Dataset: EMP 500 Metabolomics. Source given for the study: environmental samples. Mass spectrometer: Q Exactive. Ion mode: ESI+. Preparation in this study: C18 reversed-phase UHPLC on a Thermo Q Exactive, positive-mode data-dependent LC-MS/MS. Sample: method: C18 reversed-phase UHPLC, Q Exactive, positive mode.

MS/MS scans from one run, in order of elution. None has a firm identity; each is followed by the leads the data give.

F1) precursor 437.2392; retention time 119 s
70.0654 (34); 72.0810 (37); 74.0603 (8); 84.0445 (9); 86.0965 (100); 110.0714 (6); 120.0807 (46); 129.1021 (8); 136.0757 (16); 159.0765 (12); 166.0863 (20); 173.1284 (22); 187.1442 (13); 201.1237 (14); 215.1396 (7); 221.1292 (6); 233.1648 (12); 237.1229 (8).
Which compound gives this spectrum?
Formula candidates: C21H33N4O6+, score 0.20. Low-mass fragments fit 159.0765 C6H11N2O3+, 136.0757 C8H10NO+, 120.0807 C8H10N+, 86.0965 C5H12N+, 84.0445 C4H6NO+, 74.0603 C3H8NO+, 72.0810 C4H10N+, 70.0654 C4H8N+.

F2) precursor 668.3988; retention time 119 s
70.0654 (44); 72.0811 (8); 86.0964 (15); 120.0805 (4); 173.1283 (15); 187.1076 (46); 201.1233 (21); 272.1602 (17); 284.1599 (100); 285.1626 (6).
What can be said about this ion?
Low-mass fragments fit 86.0964 C5H12N+, 72.0811 C4H10N+, 70.0654 C4H8N+.

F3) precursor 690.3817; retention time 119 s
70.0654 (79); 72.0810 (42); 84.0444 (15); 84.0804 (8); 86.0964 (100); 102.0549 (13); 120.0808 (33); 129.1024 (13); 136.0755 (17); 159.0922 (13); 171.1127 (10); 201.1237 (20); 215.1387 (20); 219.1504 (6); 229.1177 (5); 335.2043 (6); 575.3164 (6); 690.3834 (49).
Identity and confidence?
Low-mass fragments fit 129.1024 C6H13N2O+, 120.0808 C8H10N+, 102.0549 C4H8NO2+, 86.0964 C5H12N+, 84.0804 C5H10N+, 84.0444 C4H6NO+, 72.0810 C4H10N+, 70.0654 C4H8N+.

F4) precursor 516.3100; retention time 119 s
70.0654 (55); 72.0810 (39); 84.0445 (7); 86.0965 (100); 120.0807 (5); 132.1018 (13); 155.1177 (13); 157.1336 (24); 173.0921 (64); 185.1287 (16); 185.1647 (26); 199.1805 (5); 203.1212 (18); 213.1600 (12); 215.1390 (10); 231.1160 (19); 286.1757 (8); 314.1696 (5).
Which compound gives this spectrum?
Formula candidates: C25H46N3O6S+, score 0.22. Low-mass fragments fit 173.0921 C7H13N2O3+, 157.1336 C8H17N2O+, 120.0807 C8H10N+, 86.0965 C5H12N+, 84.0445 C4H6NO+, 72.0810 C4H10N+, 70.0654 C4H8N+.

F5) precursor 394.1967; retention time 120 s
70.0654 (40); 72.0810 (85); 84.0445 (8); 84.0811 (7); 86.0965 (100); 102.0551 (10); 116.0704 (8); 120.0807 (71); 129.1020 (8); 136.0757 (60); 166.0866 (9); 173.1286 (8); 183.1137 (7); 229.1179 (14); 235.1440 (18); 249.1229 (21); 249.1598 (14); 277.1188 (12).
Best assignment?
[M+H]+ of C19H27N3O6; a weak lead is Glu-Phe-Val, CC(C)C(NC(=O)C(Cc1ccccc1)NC(=O)C(N)CCC(=O)O)C(=O)O or something close to it. Confidence 0.52.
Chance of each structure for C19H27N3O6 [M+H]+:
  Phe-Glu-Val, CC(C)C(NC(=O)C(CCC(=O)O)NC(=O)C(N)Cc1ccccc1)C(=O)O, p=0.24
  Glu-Phe-Val, CC(C)C(NC(=O)C(Cc1ccccc1)NC(=O)C(N)CCC(=O)O)C(=O)O, p=0.08
  other, p=0.68
Peak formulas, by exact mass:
  277.1188: C14H17N2O4+ loss of C5H11NO2
  249.1598: C14H21N2O2+ loss of C5H7NO4
  249.1229: C13H17N2O3+ loss of C6H11NO3
  235.1440: C13H19N2O2+ loss of C6H9NO4
  229.1179: C10H17N2O4+ loss of C9H11NO2
  183.1137: C9H15N2O2+
  173.1286: C8H17N2O2+
  166.0866: C9H12NO2+
  136.0757: C8H10NO+
  129.1020: C6H13N2O+
  120.0807: C8H10N+
  116.0704: C5H10NO2+
  102.0551: C4H8NO2+
  86.0965: C5H12N+
  84.0811: C5H10N+
  84.0445: C4H6NO+
  72.0810: C4H10N+
  70.0654: C4H8N+

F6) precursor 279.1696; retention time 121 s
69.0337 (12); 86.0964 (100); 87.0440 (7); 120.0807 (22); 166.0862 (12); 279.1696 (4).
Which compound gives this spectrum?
[M+H]+ of C15H22N2O3; a weak lead is H-Leu-Phe-OH, CC(C)CC(N)C(=O)NC(Cc1ccccc1)C(=O)O or something close to it. Confidence 0.52.
Chance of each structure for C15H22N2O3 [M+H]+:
  H-Leu-Phe-OH, CC(C)CC(N)C(=O)NC(Cc1ccccc1)C(=O)O, p=0.52
  H-Ile-Phe, CCC(C)C(N)C(=O)NC(Cc1ccccc1)C(=O)O, p=0.06
  other, p=0.42
Peak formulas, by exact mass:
  279.1696: C15H23N2O3+ precursor
  166.0862: C9H12NO2+ loss of C6H11NO
  120.0807: C8H10N+ loss of C7H13NO3
  87.0440: C4H7O2+ loss of C11H16N2O
  86.0964: C5H12N+ loss of C10H11NO3
  69.0337: C4H5O+

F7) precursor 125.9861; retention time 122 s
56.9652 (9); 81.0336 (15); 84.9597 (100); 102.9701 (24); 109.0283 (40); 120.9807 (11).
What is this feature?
Probably not a sample metabolite as such: calcium adduct ion, CaC3H4NO2+. Confidence 0.65.

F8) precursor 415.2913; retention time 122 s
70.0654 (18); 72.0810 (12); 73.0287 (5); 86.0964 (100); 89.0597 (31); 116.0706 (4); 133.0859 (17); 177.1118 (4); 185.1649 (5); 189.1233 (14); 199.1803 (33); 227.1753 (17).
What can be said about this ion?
Ion formula probably C20H39N4O5+. Confidence 0.51.
Peak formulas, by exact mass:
  227.1753: C12H23N2O2+ loss of C8H16N2O3
  199.1803: C11H23N2O+
  189.1233: C8H17N2O3+
  185.1649: C10H21N2O+
  116.0706: C5H10NO2+
  86.0964: C5H12N+
  73.0287: C3H5O2+
  72.0810: C4H10N+
  70.0654: C4H8N+

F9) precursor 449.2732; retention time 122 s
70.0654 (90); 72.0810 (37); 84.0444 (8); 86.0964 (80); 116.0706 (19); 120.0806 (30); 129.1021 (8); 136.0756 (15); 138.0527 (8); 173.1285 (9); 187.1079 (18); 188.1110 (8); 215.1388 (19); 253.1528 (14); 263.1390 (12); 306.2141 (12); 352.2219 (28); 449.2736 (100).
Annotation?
Likely formula C21H38N4O5 ([M+Na]+, ion C21H38N4NaO5+). Another ion of the same compound would help confirm this. Confidence 0.75.
Peak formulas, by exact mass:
  449.2736: C21H38N4NaO5+ precursor
  306.2141: C15H29N3NaO2+ loss of C6H9NO3
  263.1390: C14H19N2O3+ loss of C7H19N2NaO2
  253.1528: C11H22N2NaO3+ loss of C10H16N2O2
  215.1388: C10H19N2O3+
  187.1079: C8H15N2O3+
  173.1285: C8H17N2O2+
  138.0527: C5H9NNaO2+
  136.0756: C8H10NO+
  129.1021: C6H13N2O+
  120.0806: C8H10N+
  116.0706: C5H10NO2+
  86.0964: C5H12N+
  84.0444: C4H6NO+
  72.0810: C4H10N+
  70.0654: C4H8N+

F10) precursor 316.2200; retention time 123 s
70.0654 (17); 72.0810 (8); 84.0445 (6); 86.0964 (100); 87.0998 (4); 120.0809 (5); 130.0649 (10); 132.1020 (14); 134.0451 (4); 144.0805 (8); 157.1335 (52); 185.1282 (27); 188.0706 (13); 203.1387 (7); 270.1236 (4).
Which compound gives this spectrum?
Likely formula C15H29N3O4 ([M+H]+, ion C15H30N3O4+). Confidence 0.76.
Peak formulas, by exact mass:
  203.1387: C9H19N2O3+ loss of C6H11NO
  185.1282: C9H17N2O2+ loss of C6H13NO2
  157.1335: C8H17N2O+ loss of C7H13NO3
  144.0805: C10H10N+ loss of C5H20N2O4
  134.0451: C4H8NO4+ loss of C11H22N2
  132.1020: C6H14NO2+ loss of C9H16N2O2
  130.0649: C9H8N+ loss of C6H22N2O4
  120.0809: C8H10N+ loss of C7H20N2O4
  86.0964: C5H12N+
  84.0445: C4H6NO+
  72.0810: C4H10N+
  70.0654: C4H8N+

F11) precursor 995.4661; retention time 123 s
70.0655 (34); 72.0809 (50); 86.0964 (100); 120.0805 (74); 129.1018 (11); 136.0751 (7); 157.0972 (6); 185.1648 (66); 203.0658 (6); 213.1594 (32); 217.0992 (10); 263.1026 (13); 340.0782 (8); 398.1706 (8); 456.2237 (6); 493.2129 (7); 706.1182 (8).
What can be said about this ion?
Low-mass fragments fit 157.0972 C7H13N2O2+, 120.0805 C8H10N+, 86.0964 C5H12N+, 72.0809 C4H10N+, 70.0655 C4H8N+.

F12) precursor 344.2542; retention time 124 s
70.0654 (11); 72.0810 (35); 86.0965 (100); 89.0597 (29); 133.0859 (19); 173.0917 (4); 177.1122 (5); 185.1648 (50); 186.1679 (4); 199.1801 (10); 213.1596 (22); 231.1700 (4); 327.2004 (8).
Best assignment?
[M+H]+ of C17H33N3O4; a weak lead is Val-Leu-Ile, CCC(C)C(NC(=O)C(CC(C)C)NC(=O)C(N)C(C)C)C(=O)O or something close to it. Likely class: Polypeptides. Confidence 0.51.
Chance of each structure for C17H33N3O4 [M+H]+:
  Val-Ile-Ile, CCC(C)C(NC(=O)C(NC(=O)C(N)C(C)C)C(C)CC)C(=O)O, p=0.06
  Val-Ile-Leu, CCC(C)C(NC(=O)C(N)C(C)C)C(=O)NC(CC(C)C)C(=O)O, p=0.04
  Val-Leu-Ile, CCC(C)C(NC(=O)C(CC(C)C)NC(=O)C(N)C(C)C)C(=O)O, p=0.03
  other, p=0.87
Peak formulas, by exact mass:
  231.1700: C11H23N2O3+ loss of C6H11NO
  213.1596: C11H21N2O2+ loss of C6H13NO2
  199.1801: C11H23N2O+ loss of C6H11NO3
  185.1648: C10H21N2O+ loss of C7H13NO3
  173.0917: C7H13N2O3+ loss of C10H21NO
  86.0965: C5H12N+
  72.0810: C4H10N+
  70.0654: C4H8N+

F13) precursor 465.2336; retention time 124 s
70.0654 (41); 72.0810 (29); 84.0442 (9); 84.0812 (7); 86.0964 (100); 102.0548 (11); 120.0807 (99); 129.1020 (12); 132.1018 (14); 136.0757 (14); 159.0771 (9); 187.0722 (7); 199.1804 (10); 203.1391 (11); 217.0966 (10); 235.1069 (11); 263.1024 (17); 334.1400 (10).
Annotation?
Likely formula C22H32N4O7 ([M+H]+, ion C22H33N4O7+). A better scan would help confirm this. Confidence 0.91.
Peak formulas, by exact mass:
  334.1400: C16H20N3O5+ loss of C6H13NO2
  263.1024: C13H15N2O4+
  235.1069: C12H15N2O3+
  217.0966: C12H13N2O2+
  203.1391: C9H19N2O3+
  199.1804: C11H23N2O+
  187.0722: C7H11N2O4+
  159.0771: C6H11N2O3+
  136.0757: C8H10NO+
  132.1018: C6H14NO2+
  129.1020: C6H13N2O+
  120.0807: C8H10N+
  102.0548: C4H8NO2+
  86.0964: C5H12N+
  84.0812: C5H10N+
  84.0442: C4H6NO+
  72.0810: C4H10N+
  70.0654: C4H8N+

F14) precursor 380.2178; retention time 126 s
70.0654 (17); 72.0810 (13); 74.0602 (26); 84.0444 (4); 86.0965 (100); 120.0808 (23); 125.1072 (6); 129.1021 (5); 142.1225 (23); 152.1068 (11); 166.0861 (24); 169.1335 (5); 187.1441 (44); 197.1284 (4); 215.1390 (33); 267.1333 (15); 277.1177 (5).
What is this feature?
[M+H]+ of C19H29N3O5; a weak lead is Ile-Thr-Phe, CCC(C)C(N)C(=O)NC(C(=O)NC(Cc1ccccc1)C(=O)O)C(C)O or something close to it. Confidence 0.57.
Chance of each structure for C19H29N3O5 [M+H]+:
  Ile-Thr-Phe, CCC(C)C(N)C(=O)NC(C(=O)NC(Cc1ccccc1)C(=O)O)C(C)O, p=0.57
  Leu-Thr-Phe, CC(C)CC(N)C(=O)NC(C(=O)NC(Cc1ccccc1)C(=O)O)C(C)O, p=0.08
  other, p=0.35
Peak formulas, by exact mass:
  277.1177: C14H17N2O4+ loss of C5H13NO
  267.1333: C13H19N2O4+ loss of C6H11NO
  215.1390: C10H19N2O3+ loss of C9H11NO2
  197.1284: C10H17N2O2+ loss of C9H13NO3
  187.1441: C9H19N2O2+ loss of C10H11NO3
  169.1335: C9H17N2O+
  166.0861: C9H12NO2+
  152.1068: C9H14NO+
  142.1225: C8H16NO+
  129.1021: C6H13N2O+
  125.1072: C7H13N2+
  120.0808: C8H10N+
  86.0965: C5H12N+
  84.0444: C4H6NO+
  74.0602: C3H8NO+
  72.0810: C4H10N+
  70.0654: C4H8N+

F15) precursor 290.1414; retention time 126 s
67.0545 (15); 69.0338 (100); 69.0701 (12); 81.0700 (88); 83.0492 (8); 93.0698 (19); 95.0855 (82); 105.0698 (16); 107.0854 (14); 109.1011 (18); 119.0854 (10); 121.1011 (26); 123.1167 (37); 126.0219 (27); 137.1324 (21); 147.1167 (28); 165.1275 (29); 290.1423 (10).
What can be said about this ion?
Likely formula C13H23NO4S ([M+H]+, ion C13H24NO4S+). Confidence 0.85.
Peak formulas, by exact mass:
  290.1423: C13H24NO4S+ precursor
  165.1275: C11H17O+ loss of C2H7NO3S
  147.1167: C11H15+ loss of C2H9NO4S
  137.1324: C10H17+ loss of C3H7NO4S
  126.0219: C2H8NO3S+ loss of C11H16O
  123.1167: C9H15+ loss of C4H9NO4S
  121.1011: C9H13+ loss of C4H11NO4S
  119.0854: C9H11+ loss of C4H13NO4S
  109.1011: C8H13+ loss of C5H11NO4S
  107.0854: C8H11+ loss of C5H13NO4S
  105.0698: C8H9+ loss of C5H15NO4S
  95.0855: C7H11+ loss of C6H13NO4S
  93.0698: C7H9+ loss of C6H15NO4S
  83.0492: C5H7O+
  81.0700: C6H9+
  69.0701: C5H9+
  69.0338: C4H5O+
  67.0545: C5H7+

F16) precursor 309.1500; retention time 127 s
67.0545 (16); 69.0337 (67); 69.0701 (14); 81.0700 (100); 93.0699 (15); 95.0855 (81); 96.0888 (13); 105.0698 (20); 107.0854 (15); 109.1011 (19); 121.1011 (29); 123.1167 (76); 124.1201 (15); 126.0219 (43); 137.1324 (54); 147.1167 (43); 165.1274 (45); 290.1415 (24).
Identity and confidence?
Low-mass fragments fit 147.1167 C11H15+, 137.1324 C10H17+, 123.1167 C9H15+, 121.1011 C9H13+, 109.1011 C8H13+, 107.0854 C8H11+, 105.0698 C8H9+, 95.0855 C7H11+, 93.0699 C7H9+, 81.0700 C6H9+, 69.0701 C5H9+, 69.0337 C4H5O+, 67.0545 C5H7+.

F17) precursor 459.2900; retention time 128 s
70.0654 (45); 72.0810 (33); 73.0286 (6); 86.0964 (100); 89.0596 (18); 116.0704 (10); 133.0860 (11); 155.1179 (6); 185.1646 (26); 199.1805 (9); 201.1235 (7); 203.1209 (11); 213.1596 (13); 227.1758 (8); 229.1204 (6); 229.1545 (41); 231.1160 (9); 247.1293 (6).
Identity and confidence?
Low-mass fragments fit 155.1179 C8H15N2O+, 133.0860 C6H13O3+, 116.0704 C5H10NO2+, 89.0596 C4H9O2+, 86.0964 C5H12N+, 73.0286 C3H5O2+, 72.0810 C4H10N+, 70.0654 C4H8N+.

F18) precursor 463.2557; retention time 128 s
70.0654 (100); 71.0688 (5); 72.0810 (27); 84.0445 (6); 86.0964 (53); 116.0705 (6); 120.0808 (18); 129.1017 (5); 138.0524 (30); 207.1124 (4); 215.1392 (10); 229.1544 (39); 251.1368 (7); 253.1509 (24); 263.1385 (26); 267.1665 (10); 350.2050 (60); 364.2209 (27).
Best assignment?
Likely formula C23H34N4O6 ([M+H]+, ion C23H35N4O6+). Confidence 0.75.
Peak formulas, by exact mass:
  267.1665: C9H23N4O5+ loss of C14H12O
  263.1385: C14H19N2O3+
  253.1509: C8H21N4O5+
  229.1544: C11H21N2O3+
  215.1392: C10H19N2O3+
  207.1124: C11H15N2O2+
  129.1017: C6H13N2O+
  120.0808: C8H10N+
  116.0705: C5H10NO2+
  86.0964: C5H12N+
  84.0445: C4H6NO+
  72.0810: C4H10N+
  70.0654: C4H8N+

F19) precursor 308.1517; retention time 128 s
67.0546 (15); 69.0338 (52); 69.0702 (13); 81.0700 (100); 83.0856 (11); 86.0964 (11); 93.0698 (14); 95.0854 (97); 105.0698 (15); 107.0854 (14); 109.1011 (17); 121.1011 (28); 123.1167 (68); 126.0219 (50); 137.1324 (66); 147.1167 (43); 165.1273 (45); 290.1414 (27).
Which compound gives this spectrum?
Tentatively the lipid FA 11:1;O amide of taurine (C13H25NO5S, [M+H]+). Confidence 0.54.
Peak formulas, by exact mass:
  290.1414: C13H24NO4S+ loss of H2O
  165.1273: C11H17O+ loss of C2H9NO4S
  147.1167: C11H15+ loss of C2H11NO5S
  137.1324: C10H17+ loss of C3H9NO5S
  126.0219: C2H8NO3S+ loss of C11H18O2
  123.1167: C9H15+ loss of C4H11NO5S
  121.1011: C9H13+ loss of C4H13NO5S
  109.1011: C8H13+ loss of C5H13NO5S
  107.0854: C8H11+
  105.0698: C8H9+
  95.0854: C7H11+
  93.0698: C7H9+
  86.0964: C5H12N+
  83.0856: C6H11+
  81.0700: C6H9+
  69.0702: C5H9+
  69.0338: C4H5O+
  67.0546: C5H7+

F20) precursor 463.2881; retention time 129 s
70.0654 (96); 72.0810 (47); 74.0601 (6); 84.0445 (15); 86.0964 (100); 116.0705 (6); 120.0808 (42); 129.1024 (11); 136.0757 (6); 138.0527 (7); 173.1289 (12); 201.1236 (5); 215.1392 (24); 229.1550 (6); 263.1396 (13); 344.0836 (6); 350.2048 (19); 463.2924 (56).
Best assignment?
Low-mass fragments fit 136.0757 C8H10NO+, 129.1024 C6H13N2O+, 120.0808 C8H10N+, 116.0705 C5H10NO2+, 86.0964 C5H12N+, 84.0445 C4H6NO+, 74.0601 C3H8NO+, 72.0810 C4H10N+, 70.0654 C4H8N+.

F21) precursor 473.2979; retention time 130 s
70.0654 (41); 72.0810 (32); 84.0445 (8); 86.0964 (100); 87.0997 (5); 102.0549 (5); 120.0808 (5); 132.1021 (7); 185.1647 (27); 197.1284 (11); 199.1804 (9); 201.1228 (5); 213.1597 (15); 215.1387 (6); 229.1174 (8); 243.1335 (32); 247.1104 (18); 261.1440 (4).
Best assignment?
Likely formula C22H40N4O7 ([M+H]+, ion C22H41N4O7+). Confidence 0.71.
Peak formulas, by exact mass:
  261.1440: C11H21N2O5+
  243.1335: C11H19N2O4+
  229.1174: C10H17N2O4+
  215.1387: C10H19N2O3+
  213.1597: C11H21N2O2+
  201.1228: C9H17N2O3+
  199.1804: C11H23N2O+
  197.1284: C10H17N2O2+
  185.1647: C10H21N2O+
  132.1021: C6H14NO2+
  120.0808: C8H10N+
  102.0549: C4H8NO2+
  86.0964: C5H12N+
  84.0445: C4H6NO+
  72.0810: C4H10N+
  70.0654: C4H8N+

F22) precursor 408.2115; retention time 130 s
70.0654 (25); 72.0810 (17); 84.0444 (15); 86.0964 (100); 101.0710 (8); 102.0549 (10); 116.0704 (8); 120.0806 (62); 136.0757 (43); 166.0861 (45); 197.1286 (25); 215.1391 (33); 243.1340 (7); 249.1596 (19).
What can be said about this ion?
[M+H]+ of C20H29N3O6; a weak lead is Glu-Ile-Phe, CCC(C)C(NC(=O)C(N)CCC(=O)O)C(=O)NC(Cc1ccccc1)C(=O)O or something close to it. Confidence 0.52.
Chance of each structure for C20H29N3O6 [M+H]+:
  Glu-Ile-Phe, CCC(C)C(NC(=O)C(N)CCC(=O)O)C(=O)NC(Cc1ccccc1)C(=O)O, p=0.14
  Glu-Leu-Phe, CC(C)CC(NC(=O)C(N)CCC(=O)O)C(=O)NC(Cc1ccccc1)C(=O)O, p=0.03
  other, p=0.83
Peak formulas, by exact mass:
  249.1596: C14H21N2O2+ loss of C6H9NO4
  243.1340: C11H19N2O4+ loss of C9H11NO2
  215.1391: C10H19N2O3+ loss of C10H11NO3
  197.1286: C10H17N2O2+
  166.0861: C9H12NO2+
  136.0757: C8H10NO+
  120.0806: C8H10N+
  116.0704: C5H10NO2+
  102.0549: C4H8NO2+
  101.0710: C4H9N2O+
  86.0964: C5H12N+
  84.0444: C4H6NO+
  72.0810: C4H10N+
  70.0654: C4H8N+

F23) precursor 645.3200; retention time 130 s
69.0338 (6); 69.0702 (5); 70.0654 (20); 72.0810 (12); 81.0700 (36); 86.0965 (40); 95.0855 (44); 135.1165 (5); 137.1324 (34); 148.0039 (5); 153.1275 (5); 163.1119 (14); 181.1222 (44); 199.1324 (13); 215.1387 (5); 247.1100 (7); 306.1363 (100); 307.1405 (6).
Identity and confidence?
Ion formula probably C31H45N6O9+. A better scan would help confirm this. Confidence 0.71.
Peak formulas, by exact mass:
  215.1387: C10H19N2O3+
  199.1324: C11H19O3+
  181.1222: C11H17O2+
  163.1119: C11H15O+
  153.1275: C10H17O+
  137.1324: C10H17+
  135.1165: C10H15+
  95.0855: C7H11+
  86.0965: C5H12N+
  81.0700: C6H9+
  72.0810: C4H10N+
  70.0654: C4H8N+
  69.0702: C5H9+
  69.0338: C4H5O+

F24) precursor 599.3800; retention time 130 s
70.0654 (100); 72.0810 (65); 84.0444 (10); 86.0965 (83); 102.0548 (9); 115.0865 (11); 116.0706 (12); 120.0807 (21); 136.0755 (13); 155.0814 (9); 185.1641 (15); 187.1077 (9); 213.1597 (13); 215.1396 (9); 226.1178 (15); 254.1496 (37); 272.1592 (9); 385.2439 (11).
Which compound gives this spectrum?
Low-mass fragments fit 120.0807 C8H10N+, 116.0706 C5H10NO2+, 115.0865 C5H11N2O+, 102.0548 C4H8NO2+, 86.0965 C5H12N+, 84.0444 C4H6NO+, 72.0810 C4H10N+, 70.0654 C4H8N+.

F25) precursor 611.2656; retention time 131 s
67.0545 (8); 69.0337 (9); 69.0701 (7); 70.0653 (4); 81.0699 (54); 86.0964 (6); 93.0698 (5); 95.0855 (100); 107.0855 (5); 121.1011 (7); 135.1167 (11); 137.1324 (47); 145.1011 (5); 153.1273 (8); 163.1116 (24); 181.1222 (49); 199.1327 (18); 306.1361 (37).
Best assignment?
Formula candidates: C25H43N2O15+, score 0.40. Low-mass fragments fit 145.1011 C11H13+, 137.1324 C10H17+, 135.1167 C10H15+, 121.1011 C9H13+, 95.0855 C7H11+, 86.0964 C5H12N+, 81.0699 C6H9+, 69.0701 C5H9+, 69.0337 C4H5O+, 67.0545 C5H7+.
